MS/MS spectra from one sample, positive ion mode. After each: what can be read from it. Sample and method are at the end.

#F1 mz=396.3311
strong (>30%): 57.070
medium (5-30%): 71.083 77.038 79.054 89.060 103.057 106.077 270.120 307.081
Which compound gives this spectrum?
Fragments: 89.060 C4H9O2+, 79.054 C6H7+, 77.038 C6H5+, 57.070 C4H9+. Likely formula C20H42O6 ([M+NH4]+, ion C20H46NO6+). Likely class: Organooxygen compounds. (p = 0.73). Observed at 2.3 min.
Candidates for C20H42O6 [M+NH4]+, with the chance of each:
- 0.10 2-[2-[2-[2-(2-decoxyethoxy)ethoxy]ethoxy]ethoxy]ethanol, CCCCCCCCCCOCCOCCOCCOCCOCCO
- 0.90 something else

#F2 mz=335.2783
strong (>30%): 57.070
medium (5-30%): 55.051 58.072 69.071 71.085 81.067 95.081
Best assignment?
Likely formula C18H38O5 ([M+H]+, ion C18H39O5+). Likely class: Organooxygen compounds. A better scan would help confirm this. (p = 0.92). Observed at 2.4 min.
Candidates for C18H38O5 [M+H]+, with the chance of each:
- 0.42 2-[2-[2-(2-decoxyethoxy)ethoxy]ethoxy]ethanol, CCCCCCCCCCOCCOCCOCCOCCO
- 0.05 2-[2-[2-[2-(3-methylnonoxy)ethoxy]ethoxy]ethoxy]ethanol, CCCCCCC(C)CCOCCOCCOCCOCCO
- 0.53 something else

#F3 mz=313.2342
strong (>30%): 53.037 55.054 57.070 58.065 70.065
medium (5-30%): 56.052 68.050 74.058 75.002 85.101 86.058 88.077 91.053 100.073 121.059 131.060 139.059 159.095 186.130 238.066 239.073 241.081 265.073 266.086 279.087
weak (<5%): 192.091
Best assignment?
Small ions: 70.065 C4H8N+, 57.070 C4H9+, 55.054 C4H7+. Observed at 2.4 min.

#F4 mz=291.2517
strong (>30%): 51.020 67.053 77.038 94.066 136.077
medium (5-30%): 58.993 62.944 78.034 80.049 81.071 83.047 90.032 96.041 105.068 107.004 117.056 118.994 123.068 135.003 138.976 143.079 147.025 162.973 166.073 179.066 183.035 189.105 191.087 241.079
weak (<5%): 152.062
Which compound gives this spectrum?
Ion formula probably C16H35O4+. A better scan would help confirm this. Some main peaks are unassigned, so the spectrum may be mixed. Observed at 2.4 min.

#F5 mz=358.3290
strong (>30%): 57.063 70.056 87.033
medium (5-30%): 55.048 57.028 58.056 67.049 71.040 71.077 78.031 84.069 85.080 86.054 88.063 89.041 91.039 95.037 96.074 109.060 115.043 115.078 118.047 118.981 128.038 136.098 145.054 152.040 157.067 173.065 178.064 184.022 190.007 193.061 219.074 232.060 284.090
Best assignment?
Ion formula probably C21H44NO3+. A better scan would help confirm this. Some main peaks are unassigned, so the spectrum may be mixed. Observed at 2.4 min.

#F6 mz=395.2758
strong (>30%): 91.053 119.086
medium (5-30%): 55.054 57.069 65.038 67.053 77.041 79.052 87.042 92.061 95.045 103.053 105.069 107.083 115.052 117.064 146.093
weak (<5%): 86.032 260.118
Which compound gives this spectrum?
Likely formula C23H38O5 ([M+H]+, ion C23H39O5+). A better scan would help confirm this. (p = 0.71). Observed at 2.4 min.
Candidates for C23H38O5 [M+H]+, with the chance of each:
- 0.18 Gemeprost, CCCCC(C)(C)C(O)C=CC1C(O)CC(=O)C1CCCCC=CC(=O)OC
- 0.82 something else

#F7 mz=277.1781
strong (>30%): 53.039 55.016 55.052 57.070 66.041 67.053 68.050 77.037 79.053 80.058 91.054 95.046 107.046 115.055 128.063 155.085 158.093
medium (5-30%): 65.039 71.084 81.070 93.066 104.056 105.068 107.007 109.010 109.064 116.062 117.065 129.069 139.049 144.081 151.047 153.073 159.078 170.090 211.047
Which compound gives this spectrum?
Main product ions: 79.053 C6H7+, 77.037 C6H5+, 53.039 C4H5+. Ion formula probably C17H25O3+. Observed at 2.5 min.

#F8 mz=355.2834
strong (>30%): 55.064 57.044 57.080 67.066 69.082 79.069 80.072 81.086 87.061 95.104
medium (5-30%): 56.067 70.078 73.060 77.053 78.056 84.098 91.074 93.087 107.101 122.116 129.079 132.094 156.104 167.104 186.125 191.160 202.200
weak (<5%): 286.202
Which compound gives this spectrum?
The ion is C21H39O4+. A better scan would help confirm this. Some main peaks are unassigned, so the spectrum may be mixed. Observed at 2.5 min.

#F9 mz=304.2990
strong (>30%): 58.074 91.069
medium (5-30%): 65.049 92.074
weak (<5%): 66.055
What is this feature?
The ion is C21H38N+. Some main peaks are unassigned, so the spectrum may be mixed. Observed at 2.5 min.

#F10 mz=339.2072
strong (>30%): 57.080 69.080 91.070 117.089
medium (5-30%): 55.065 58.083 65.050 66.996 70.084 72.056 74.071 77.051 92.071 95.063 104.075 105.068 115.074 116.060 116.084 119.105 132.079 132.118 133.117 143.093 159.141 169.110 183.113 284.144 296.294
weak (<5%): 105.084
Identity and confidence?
Ion formula probably C21H27N2O2+. A better scan would help confirm this. Some main peaks are unassigned, so the spectrum may be mixed. Observed at 2.5 min.

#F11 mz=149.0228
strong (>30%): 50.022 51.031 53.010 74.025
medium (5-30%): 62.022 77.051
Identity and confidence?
Ion formula probably C8H5O3+. Some main peaks are unassigned, so the spectrum may be mixed. Observed at 2.5 min.

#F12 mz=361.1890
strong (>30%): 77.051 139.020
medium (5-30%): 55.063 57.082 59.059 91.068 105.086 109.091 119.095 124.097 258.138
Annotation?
Ion formula probably C21H26N2NaO2+. Another ion of the same compound would help confirm this. Some main peaks are unassigned, so the spectrum may be mixed. Observed at 2.5 min.

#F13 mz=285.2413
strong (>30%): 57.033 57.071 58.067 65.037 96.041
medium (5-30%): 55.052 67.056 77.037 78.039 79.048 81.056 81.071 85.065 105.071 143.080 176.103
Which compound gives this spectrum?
Fragment formulas: 65.037 C5H5+, 57.071 C4H9+, 57.033 C3H5O+. Likely formula C17H32O3 ([M+H]+, ion C17H33O3+). (p = 0.86). Observed at 2.5 min.

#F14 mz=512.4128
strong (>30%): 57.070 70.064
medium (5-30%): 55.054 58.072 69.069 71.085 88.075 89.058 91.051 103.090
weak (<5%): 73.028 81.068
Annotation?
Ion formula probably C26H58NO8+. A better scan would help confirm this. (p = 0.88). Observed at 2.6 min.

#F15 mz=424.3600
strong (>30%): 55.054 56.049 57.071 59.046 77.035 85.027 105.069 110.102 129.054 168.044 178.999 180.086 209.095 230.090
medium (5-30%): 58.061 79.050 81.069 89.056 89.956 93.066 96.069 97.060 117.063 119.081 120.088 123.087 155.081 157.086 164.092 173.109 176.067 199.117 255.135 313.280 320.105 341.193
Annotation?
Ion formula probably C22H50NO6+. A better scan would help confirm this. Observed at 2.6 min.

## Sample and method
Sample origin: Antarctic bacteria
Instrument: Agilent QTOF
Medium: M1
Dataset: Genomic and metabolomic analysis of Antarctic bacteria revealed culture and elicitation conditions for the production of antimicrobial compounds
Keywords: Metabolome, Antarctic, Bacteria
Repository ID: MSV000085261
